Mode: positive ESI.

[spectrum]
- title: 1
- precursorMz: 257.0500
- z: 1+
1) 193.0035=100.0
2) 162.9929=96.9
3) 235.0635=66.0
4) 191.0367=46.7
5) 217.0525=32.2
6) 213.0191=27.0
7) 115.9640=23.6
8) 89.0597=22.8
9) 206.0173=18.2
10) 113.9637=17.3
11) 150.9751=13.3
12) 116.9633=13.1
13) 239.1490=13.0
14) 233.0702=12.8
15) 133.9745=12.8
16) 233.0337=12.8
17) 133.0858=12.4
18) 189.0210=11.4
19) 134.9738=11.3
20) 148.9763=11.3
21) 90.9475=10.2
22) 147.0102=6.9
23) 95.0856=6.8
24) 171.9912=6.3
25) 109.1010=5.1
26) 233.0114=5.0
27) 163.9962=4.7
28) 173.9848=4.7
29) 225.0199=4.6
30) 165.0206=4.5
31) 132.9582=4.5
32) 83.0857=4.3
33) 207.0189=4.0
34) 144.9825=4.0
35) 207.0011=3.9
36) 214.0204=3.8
No confident match or formula. Retention time: 5.9 min.

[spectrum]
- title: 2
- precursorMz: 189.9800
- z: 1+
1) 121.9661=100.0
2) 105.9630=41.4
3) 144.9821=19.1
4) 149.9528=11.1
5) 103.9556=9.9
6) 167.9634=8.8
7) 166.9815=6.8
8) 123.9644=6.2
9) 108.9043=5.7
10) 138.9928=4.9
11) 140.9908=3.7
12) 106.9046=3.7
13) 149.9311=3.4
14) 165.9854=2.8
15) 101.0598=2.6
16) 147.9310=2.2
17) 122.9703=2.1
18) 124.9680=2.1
Reads as inorganic or metal-containing ion. Confidence 0.80. Retention time: 5.9 min.

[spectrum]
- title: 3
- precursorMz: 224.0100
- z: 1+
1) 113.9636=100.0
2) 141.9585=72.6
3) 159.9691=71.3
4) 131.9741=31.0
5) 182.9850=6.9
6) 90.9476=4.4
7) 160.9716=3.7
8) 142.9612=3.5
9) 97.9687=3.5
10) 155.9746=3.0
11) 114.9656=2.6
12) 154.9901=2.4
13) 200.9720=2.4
Reads as inorganic or metal-containing ion. Confidence 0.80. Retention time: 6.0 min.

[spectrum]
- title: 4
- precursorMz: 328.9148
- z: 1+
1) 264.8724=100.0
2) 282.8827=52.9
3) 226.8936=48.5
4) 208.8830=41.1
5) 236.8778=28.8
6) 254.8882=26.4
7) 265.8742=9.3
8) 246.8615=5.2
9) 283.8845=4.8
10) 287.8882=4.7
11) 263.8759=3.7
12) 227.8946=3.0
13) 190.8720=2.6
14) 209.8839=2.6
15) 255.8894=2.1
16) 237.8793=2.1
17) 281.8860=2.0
Reads as inorganic or metal-containing ion. Confidence 0.80. Retention time: 6.0 min.

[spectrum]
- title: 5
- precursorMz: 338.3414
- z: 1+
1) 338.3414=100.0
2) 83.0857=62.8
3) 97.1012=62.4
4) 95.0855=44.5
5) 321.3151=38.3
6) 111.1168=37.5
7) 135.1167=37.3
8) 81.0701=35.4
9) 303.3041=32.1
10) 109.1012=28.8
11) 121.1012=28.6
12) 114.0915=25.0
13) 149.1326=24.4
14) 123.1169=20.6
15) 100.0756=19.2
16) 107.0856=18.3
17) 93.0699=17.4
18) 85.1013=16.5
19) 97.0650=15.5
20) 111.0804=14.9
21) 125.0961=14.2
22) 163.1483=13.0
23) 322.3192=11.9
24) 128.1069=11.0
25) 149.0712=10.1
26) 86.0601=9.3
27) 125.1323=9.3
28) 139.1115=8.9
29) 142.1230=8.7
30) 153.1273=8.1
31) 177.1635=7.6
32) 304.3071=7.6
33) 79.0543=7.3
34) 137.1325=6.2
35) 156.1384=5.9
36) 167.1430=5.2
Neutral losses: NH3 to 321.3151, H2O + NH3 to 303.3041. Assigned ions: 321.3151 C22H41O+, 97.1012 C7H13+, 95.0855 C7H11+, 83.0857 C6H11+. C22H44NO+; most likely C22H43NO as [M+H]+. No structure assigned. Likely class: Fatty Acyls. Confidence 0.97. Retention time: 5.9 min.

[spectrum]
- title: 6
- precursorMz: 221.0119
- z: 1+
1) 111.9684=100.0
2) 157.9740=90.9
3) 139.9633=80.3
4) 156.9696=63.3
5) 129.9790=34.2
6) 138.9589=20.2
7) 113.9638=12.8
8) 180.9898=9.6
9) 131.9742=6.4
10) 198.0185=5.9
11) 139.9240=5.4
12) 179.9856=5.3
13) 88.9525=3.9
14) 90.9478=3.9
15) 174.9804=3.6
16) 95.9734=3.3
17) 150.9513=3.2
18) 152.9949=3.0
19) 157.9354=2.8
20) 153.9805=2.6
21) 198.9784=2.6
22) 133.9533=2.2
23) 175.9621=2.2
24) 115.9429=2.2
Reads as inorganic or metal-containing ion. Confidence 0.80. Retention time: 6.0 min.

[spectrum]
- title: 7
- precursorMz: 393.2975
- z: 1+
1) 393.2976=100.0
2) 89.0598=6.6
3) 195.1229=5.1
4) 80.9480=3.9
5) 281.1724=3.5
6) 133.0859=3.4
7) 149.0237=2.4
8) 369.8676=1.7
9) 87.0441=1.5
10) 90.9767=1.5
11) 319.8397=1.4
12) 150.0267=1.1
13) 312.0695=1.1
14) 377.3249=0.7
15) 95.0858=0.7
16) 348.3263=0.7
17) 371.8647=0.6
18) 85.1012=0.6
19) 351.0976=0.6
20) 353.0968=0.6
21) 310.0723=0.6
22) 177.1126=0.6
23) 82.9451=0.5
Tentative composition C24H41O4+. This scan alone may not settle the call. Confidence 0.79. Retention time: 5.9 min.

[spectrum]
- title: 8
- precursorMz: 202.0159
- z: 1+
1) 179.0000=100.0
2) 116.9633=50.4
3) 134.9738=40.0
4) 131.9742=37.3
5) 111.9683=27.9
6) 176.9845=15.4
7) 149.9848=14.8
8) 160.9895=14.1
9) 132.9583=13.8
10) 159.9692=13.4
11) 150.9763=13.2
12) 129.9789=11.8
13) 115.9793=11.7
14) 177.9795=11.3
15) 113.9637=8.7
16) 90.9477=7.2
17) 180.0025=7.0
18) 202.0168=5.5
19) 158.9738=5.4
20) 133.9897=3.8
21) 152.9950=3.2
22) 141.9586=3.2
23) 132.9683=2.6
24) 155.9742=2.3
Reads as inorganic or metal-containing ion. Confidence 0.80. Retention time: 6.0 min.

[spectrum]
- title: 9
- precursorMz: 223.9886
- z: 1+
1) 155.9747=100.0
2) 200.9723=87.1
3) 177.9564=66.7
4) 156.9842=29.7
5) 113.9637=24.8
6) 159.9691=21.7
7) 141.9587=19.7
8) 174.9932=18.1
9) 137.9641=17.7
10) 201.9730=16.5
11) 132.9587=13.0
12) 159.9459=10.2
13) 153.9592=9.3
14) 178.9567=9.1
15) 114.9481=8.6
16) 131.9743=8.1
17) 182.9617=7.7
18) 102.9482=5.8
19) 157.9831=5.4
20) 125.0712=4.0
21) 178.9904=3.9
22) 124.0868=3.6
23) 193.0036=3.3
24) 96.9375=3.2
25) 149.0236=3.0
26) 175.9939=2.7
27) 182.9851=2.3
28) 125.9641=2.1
Reads as inorganic or metal-containing ion. Confidence 0.80. Retention time: 5.9 min.

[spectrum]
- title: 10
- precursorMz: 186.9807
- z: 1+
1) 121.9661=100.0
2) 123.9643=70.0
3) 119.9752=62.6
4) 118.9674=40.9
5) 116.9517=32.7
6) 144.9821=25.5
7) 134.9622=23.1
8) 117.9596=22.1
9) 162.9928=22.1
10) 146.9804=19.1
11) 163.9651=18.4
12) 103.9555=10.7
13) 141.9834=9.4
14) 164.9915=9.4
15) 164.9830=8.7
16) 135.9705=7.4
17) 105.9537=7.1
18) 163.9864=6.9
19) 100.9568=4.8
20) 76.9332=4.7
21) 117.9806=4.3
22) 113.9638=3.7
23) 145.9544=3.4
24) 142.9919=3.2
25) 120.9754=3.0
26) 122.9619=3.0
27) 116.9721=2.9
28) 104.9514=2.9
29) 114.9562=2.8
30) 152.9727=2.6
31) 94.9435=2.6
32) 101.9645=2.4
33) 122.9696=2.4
Reads as inorganic or metal-containing ion. Confidence 0.80. Retention time: 6.0 min.

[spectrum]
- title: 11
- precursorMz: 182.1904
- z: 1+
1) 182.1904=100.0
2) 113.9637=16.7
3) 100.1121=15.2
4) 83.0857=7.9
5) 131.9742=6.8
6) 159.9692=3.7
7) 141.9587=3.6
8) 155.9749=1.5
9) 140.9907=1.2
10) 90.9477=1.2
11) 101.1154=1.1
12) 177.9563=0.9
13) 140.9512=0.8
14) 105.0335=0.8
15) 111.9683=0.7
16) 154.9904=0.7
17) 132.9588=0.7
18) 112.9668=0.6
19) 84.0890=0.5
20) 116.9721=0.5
Peaks explained: 100.1121 C6H14N+, 83.0857 C6H11+. Composition C12H24N+; not identified further. Retention time: 5.8 min.

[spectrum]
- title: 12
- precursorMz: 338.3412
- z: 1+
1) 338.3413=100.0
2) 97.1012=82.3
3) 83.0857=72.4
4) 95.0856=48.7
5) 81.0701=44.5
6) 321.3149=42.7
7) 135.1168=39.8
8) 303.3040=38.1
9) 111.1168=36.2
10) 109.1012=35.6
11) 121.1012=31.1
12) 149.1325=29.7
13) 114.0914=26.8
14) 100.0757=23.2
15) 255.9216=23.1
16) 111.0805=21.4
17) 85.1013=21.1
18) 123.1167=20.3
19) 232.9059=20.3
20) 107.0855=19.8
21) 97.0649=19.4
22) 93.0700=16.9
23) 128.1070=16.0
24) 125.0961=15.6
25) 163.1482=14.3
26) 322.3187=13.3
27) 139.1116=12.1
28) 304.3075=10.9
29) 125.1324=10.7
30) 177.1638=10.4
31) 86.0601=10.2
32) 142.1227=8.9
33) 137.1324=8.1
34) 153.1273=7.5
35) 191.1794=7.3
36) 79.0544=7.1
Neutral losses: NH3 to 321.3149, H2O + NH3 to 303.3040. Peaks explained: 97.1012 C7H13+, 95.0856 C7H11+, 83.0857 C6H11+. C22H44NO+; most likely C22H43NO as [M+H]+. No structure assigned. Likely class: Fatty Acyls. Confidence 0.97. Retention time: 5.8 min.

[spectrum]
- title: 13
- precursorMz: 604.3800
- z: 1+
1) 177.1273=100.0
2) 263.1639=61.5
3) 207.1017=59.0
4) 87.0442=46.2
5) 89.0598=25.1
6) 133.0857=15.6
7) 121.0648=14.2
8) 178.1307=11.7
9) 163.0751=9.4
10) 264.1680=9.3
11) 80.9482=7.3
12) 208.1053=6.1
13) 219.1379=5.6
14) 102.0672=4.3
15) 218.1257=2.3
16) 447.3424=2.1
Fragment formulas: 263.1639 C16H23O3+, 207.1017 C12H15O3+, 177.1273 C12H17O+, 87.0442 C4H7O2+. [M+NH4]+ of C34H50O8; probably Cc1cc(CCC(=O)OCCOCCOCCOC(=O)CCc2cc(C)c(O)c(C(C)(C)C)c2)cc(C(C)(C)C)c1O or a near isomer. Confidence 0.80. Retention time: 5.9 min.
Structure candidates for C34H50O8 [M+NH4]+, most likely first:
Cc1cc(CCC(=O)OCCOCCOCCOC(=O)CCc2cc(C)c(O)c(C(C)(C)C)c2)cc(C(C)(C)C)c1O 0.27
Cc1cc(O)c(C(C)(C)C)cc1CCC(=O)OCCOCCOCCOC(=O)CCc1cc(C(C)(C)C)c(O)cc1C 0.08
CCCCc1cc(CCC(=O)OCCOCCOCCOC(=O)CCc2cc(C)c(O)c(CCCC)c2)cc(C)c1O 0.04
Cc1cc(CCC(=O)OCCOCCOCCOC(=O)CCc2cc(C)c(O)c(CC(C)C)c2)cc(CC(C)C)c1O 0.04
Cc1c(CCC(=O)OCCOCCOCCOC(=O)CCc2ccc(O)c(C(C)(C)C)c2C)ccc(O)c1C(C)(C)C 0.03
none of these 0.54

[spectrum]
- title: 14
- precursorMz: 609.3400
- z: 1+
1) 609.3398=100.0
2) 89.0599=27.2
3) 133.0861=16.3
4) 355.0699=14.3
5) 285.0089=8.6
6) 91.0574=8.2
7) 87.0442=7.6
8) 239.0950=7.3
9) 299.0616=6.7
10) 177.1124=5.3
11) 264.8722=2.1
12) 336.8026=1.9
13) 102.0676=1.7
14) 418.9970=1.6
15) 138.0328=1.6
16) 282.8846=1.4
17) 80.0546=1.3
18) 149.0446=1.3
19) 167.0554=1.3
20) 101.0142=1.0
[M+Na]+ of C34H50O8, probably Cc1cc(CCC(=O)OCCOCCOCCOC(=O)CCc2cc(C)c(O)c(C(C)(C)C)c2)cc(C(C)(C)C)c1O. Likely class: Benzene and substituted derivatives. Another ion of the same compound would help confirm this. Confidence 0.78. Retention time: 6.0 min.

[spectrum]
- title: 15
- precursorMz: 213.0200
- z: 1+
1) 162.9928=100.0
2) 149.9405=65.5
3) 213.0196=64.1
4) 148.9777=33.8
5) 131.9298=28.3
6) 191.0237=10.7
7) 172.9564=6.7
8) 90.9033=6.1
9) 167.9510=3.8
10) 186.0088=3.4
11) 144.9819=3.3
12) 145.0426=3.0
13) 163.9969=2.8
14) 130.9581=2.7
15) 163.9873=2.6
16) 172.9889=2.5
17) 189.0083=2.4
Reads as metal adduct ion. Confidence 0.63. Retention time: 5.9 min.

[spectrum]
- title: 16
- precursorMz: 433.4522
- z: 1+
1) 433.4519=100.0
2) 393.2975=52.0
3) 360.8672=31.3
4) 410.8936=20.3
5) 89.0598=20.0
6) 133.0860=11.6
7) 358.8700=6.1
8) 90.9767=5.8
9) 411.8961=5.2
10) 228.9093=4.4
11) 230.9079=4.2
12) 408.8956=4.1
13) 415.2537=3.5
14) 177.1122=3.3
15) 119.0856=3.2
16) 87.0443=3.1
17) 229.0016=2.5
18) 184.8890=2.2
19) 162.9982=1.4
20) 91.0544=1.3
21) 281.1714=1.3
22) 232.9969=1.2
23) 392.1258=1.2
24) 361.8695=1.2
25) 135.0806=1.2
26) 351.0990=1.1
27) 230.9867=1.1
Not annotated. Retention time: 5.8 min.

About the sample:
Mass spectrometer: Q Exactive
This injection: run type: blank
Study: ONR RatStudy
